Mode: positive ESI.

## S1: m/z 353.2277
large (above 33% of base peak) at m/z 167.108 [C10H15O2+].
medium (8-33%) at m/z 335.222 [C20H31O4+ loss of H2O],307.226 [C19H31O3+ loss of CH2O2],168.111,107.086 [C8H11+],336.233.
small (below 8%) at m/z 109.100 [C8H13+],318.210,292.195,154.120,220.146,162.127,165.066,291.191.
Call: Ion formula probably C20H33O5+. This scan alone may not settle the call. Retention 5.3 min.

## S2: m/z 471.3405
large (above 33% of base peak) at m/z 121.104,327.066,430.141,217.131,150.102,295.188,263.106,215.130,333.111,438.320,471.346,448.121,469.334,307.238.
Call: Ion formula probably C30H47O4+. This scan alone may not settle the call. Much of the strong signal is not assigned to this ion. Retention 5.0 min.

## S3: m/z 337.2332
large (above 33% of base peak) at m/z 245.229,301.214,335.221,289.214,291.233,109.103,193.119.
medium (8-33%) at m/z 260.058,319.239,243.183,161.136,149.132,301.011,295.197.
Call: The ion is C20H33O4+. This scan alone may not settle the call. Retention 4.8 min.

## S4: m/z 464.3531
large (above 33% of base peak) at m/z 314.271 [C18H36NO3+],358.293 [C20H40NO4+],446.348 [C24H48NO6+ loss of H2O],464.360 [precursor],270.241 [C16H32NO2+],402.322 [C22H44NO5+ loss of C2H6O2].
medium (8-33%) at m/z 315.271 [C22H35O+],447.344,314.211,115.115,226.229,282.184,261.163,201.185 [C12H25O2+].
Call: Ion C24H50NO7+, likely [M+H]+ of C24H49NO7; structure open. This scan alone may not settle the call. Retention 5.3 min.
Structure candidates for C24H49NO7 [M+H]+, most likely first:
- CCCCCCCCCCCC(=O)N(CCOCCOCCO)CCOCCOCCO (in silico), p=0.18
- other, p=0.82

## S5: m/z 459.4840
large (above 33% of base peak) at m/z 230.249 [C14H32NO+].
medium (8-33%) at m/z 459.488 [precursor],231.253.
small (below 8%) at m/z 233.193,384.001,399.181,382.262,453.821,435.772,385.085,205.158,227.214,87.044,443.227.
Call: Ion formula probably C28H63N2O2+. This scan alone may not settle the call. Retention 5.0 min.

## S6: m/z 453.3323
large (above 33% of base peak) at m/z 453.334 [precursor],407.330 [C29H43O+ loss of CH2O2].
medium (8-33%) at m/z 247.170 [C16H23O2+],201.166 [C15H21+],219.176 [C15H23O+],409.342 [C29H45O+ loss of CO2],435.327 [C30H43O2+ loss of H2O],187.142,410.353,450.381,235.173,203.180 [C15H23+],408.327,217.195 [C16H25+].
Call: The ion is C30H45O3+. This scan alone may not settle the call. Retention 5.0 min.

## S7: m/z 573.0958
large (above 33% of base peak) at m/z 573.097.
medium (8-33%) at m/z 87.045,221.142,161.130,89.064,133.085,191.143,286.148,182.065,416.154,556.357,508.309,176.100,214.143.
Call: Ion formula probably C28H22NaO12+. Another ion of the same compound would help confirm this. Retention 5.0 min.

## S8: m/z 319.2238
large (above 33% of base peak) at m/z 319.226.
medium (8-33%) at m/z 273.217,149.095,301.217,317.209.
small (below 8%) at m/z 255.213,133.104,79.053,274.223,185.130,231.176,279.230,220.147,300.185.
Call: Ion formula probably C20H31O3+. Retention 5.3 min.

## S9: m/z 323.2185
large (above 33% of base peak) at m/z 323.222 [precursor],259.206 [C18H27O+ loss of CH2O2 + H2O].
medium (8-33%) at m/z 173.132 [C13H17+],305.211 [C19H29O3+ loss of H2O],260.209,241.196 [C18H25+ loss of CH6O4].
small (below 8%) at m/z 277.215 [C18H29O2+ loss of CH2O2],287.199 [C19H27O2+ loss of 2 H2O],306.213,237.150 [C14H21O3+ loss of C5H10O],171.118 [C13H15+],242.198,185.134,219.136 [C14H19O2+].
Call: Ion formula probably C19H31O4+. Retention 4.8 min.

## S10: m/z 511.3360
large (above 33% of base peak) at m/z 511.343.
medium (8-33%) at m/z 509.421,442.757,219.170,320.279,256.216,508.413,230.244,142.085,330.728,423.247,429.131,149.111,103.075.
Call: Ion formula probably C30H48NaO5+. Another ion of the same compound would help confirm this. Retention 5.0 min.

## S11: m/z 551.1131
large (above 33% of base peak) at m/z 193.051 [C10H9O4+],385.091 [C20H17O8+].
medium (8-33%) at m/z 149.026,429.123,194.062,533.113 [C28H21O11+ loss of H2O],457.904,150.031,526.023,89.064,551.108,386.100,534.031,221.139.
Call: Tentatively O=C(O)c1ccc(C(=O)OCCOC(=O)c2ccc(C(=O)OCCOC(=O)c3ccc(C(=O)O)cc3)cc2)cc1 (C28H22O12, [M+H]+). This scan alone may not settle the call. Retention 5.1 min.
Structure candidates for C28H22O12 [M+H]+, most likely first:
- O=C(O)c1ccc(C(=O)OCCOC(=O)c2ccc(C(=O)OCCOC(=O)c3ccc(C(=O)O)cc3)cc2)cc1, p=0.61
- other, p=0.39

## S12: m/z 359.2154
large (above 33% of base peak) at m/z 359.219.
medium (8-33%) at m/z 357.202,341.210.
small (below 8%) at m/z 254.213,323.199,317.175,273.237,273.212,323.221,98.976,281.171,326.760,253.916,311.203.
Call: The ion is C20H32NaO4+. Another ion of the same compound would help confirm this. Retention 4.8 min.

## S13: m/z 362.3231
large (above 33% of base peak) at m/z 362.324 [precursor],212.239 [C14H30N+].
medium (8-33%) at m/z 226.216.
small (below 8%) at m/z 213.237,151.101,345.265,360.191,301.178,316.173,297.175,161.045,343.890,343.207,256.253.
Call: [M+H]+ of C20H43NO4; a weak lead is 2-[2-[2-[2-(dodecylamino)ethoxy]ethoxy]ethoxy]ethanol, CCCCCCCCCCCCNCCOCCOCCOCCO or something close to it. This scan alone may not settle the call. Retention 4.9 min.
Structure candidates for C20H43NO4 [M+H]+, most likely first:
- 2-[2-[2-[2-(dodecylamino)ethoxy]ethoxy]ethoxy]ethanol, CCCCCCCCCCCCNCCOCCOCCOCCO, p=0.60
- other, p=0.40

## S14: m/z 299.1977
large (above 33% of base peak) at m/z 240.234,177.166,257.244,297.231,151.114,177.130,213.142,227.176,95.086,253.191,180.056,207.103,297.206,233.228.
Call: Ion formula probably C20H27O2+. This scan alone may not settle the call. Much of the strong signal is not assigned to this ion. Retention 5.0 min.

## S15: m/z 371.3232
large (above 33% of base peak) at m/z 268.263 [C17H34NO+].
medium (8-33%) at m/z 371.327 [precursor],269.267.
small (below 8%) at m/z 369.299.
Call: Ion formula probably C21H43N2O3+. Retention 5.3 min.

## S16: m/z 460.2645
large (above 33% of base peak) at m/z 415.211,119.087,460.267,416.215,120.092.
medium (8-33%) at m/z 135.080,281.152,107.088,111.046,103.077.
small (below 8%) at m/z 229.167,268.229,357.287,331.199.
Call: No confident formula. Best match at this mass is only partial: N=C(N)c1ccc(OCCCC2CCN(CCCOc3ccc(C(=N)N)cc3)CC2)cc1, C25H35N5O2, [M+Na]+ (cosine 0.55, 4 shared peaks). Retention 5.2 min.

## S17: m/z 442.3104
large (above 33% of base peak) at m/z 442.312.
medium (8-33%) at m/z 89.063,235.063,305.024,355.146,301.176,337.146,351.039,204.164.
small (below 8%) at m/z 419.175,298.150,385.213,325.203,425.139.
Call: Ion formula probably C22H45NNaO6+. Another ion of the same compound would help confirm this. Retention 5.3 min.

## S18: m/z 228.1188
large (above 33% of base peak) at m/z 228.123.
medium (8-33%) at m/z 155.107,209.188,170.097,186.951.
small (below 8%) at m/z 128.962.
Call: Ion formula probably C9H19NNaO4+. Another ion of the same compound would help confirm this. Retention 4.8 min.

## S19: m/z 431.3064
large (above 33% of base peak) at m/z 254.249 [C16H32NO+].
medium (8-33%) at m/z 228.119,429.125,431.305,255.254,196.099,385.096,89.060,393.758,413.275,309.215.
small (below 8%) at m/z 227.115,103.077 [C5H11O2+],261.118.
Call: [M+H]+ of C22H42N2O6; a weak lead is CCCCCCCCCCCCCC(=O)N(CCO)CCN(CC(=O)O)CC(=O)O or something close to it. This scan alone may not settle the call. Retention 5.1 min.
Structure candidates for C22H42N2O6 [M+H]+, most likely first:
- CCCCCCCCCCCCCC(=O)N(CCO)CCN(CC(=O)O)CC(=O)O, p=0.52
- other, p=0.48

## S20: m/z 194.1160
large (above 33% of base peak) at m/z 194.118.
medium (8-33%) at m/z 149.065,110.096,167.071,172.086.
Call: Ion formula probably C11H16NO2+. This scan alone may not settle the call. Retention 5.3 min.

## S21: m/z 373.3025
large (above 33% of base peak) at m/z 254.247 [C16H32NO+],373.306 [precursor].
medium (8-33%) at m/z 255.251.
Call: [M+H]+ of C20H40N2O4; a weak lead is CCCCCCCCCCCCCC(=O)NCCN(CCO)CC(=O)O or something close to it. Likely class: Carboxylic acids and derivatives. Retention 5.1 min.
Structure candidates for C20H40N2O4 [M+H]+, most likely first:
- CCCCCCCCCCCCCC(=O)NCCN(CCO)CC(=O)O, p=0.60
- other, p=0.40

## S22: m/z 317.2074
large (above 33% of base peak) at m/z 317.212 [precursor].
medium (8-33%) at m/z 271.205 [C19H27O+ loss of CH2O2],253.195 [C19H25+ loss of CH2O2 + H2O],215.145 [C15H19O+],299.203 [C20H27O2+ loss of H2O],280.267.
small (below 8%) at m/z 243.212 [C18H27+ loss of C2H2O3],211.147 [C16H19+],163.116,273.224,199.152,227.178 [C17H23+ loss of C3H6O3],187.112 [C13H15O+],300.204.
Call: Ion C20H29O3+, likely [M+H]+ of C20H28O3; structure open. This scan alone may not settle the call. Retention 4.8 min.
Structure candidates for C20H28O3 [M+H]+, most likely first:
- 7-oxo-13-epi-pimara-8,15-dien-18-oic acid, C=CC1(C)CCC2=C(C1)C(=O)CC1C(C)(C(=O)O)CCCC21C, p=0.31
- other, p=0.69

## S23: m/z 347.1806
large (above 33% of base peak) at m/z 347.181 [precursor],219.102 [C13H15O3+].
medium (8-33%) at m/z 231.102 [C14H15O3+],303.201,301.189,220.110,287.151,241.195 [C18H25+],228.142,243.099 [C15H15O3+],228.114,257.240,117.068 [C9H9+].
small (below 8%) at m/z 301.219.
Call: The ion is C20H27O5+. This scan alone may not settle the call. Retention 5.2 min.

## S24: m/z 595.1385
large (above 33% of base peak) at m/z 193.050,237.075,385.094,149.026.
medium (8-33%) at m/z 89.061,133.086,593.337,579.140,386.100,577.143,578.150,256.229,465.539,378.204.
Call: Ion formula probably C30H27O13+. Retention 5.1 min.

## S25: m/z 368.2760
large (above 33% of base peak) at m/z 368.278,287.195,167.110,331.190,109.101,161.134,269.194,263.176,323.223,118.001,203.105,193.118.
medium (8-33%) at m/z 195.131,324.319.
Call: Ion formula probably C21H38NO4+. This scan alone may not settle the call. Much of the strong signal is not assigned to this ion. Retention 4.8 min.

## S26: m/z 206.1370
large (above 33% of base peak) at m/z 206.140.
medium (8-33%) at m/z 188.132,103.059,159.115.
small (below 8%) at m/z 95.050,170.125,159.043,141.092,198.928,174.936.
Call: The ion is C9H20NO4+. This scan alone may not settle the call. Retention 5.0 min.

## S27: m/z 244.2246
large (above 33% of base peak) at m/z 244.227 [precursor].
medium (8-33%) at m/z 227.201 [C14H27O2+ loss of NH3].
small (below 8%) at m/z 226.213,95.086 [C7H11+],183.173 [C12H23O+ loss of C2H7NO],226.146,153.020,216.117,228.183,200.084,81.105,212.206,109.104.
Call: The ion is C14H30NO2+. This scan alone may not settle the call. Retention 5.3 min.

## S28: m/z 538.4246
large (above 33% of base peak) at m/z 538.431 [precursor].
medium (8-33%) at m/z 344.312 [C20H42NO3+],432.368 [C24H50NO5+].
small (below 8%) at m/z 256.261 [C16H34NO+],433.376,301.291,345.312,147.068,300.293,177.055 [C10H9O3+],536.414,278.199,520.419 [C28H58NO7+ loss of H2O],527.253.
Call: [M+H]+ of C28H59NO8; a weak lead is CCCCCCCCCCCCN(CCOCCOCCOCCO)CCOCCOCCOCCO or something close to it. This scan alone may not settle the call. Retention 4.9 min.
Structure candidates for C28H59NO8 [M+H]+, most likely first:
- CCCCCCCCCCCCN(CCOCCOCCOCCO)CCOCCOCCOCCO, p=0.65
- other, p=0.35

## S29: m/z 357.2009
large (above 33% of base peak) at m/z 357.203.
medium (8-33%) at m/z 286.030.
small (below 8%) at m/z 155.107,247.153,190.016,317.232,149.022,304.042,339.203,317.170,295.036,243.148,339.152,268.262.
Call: Ion formula probably C20H30NaO4+. This scan alone may not settle the call. Retention 5.0 min.

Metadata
Source: Homo sapiens
Acquired on: maXis
Preparation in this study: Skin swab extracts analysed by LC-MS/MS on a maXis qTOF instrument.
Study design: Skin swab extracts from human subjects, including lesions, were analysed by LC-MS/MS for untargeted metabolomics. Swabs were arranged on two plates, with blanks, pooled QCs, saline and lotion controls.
Material: skin swab extract
Study: skin swabs
Tags: skin swabs, lesions
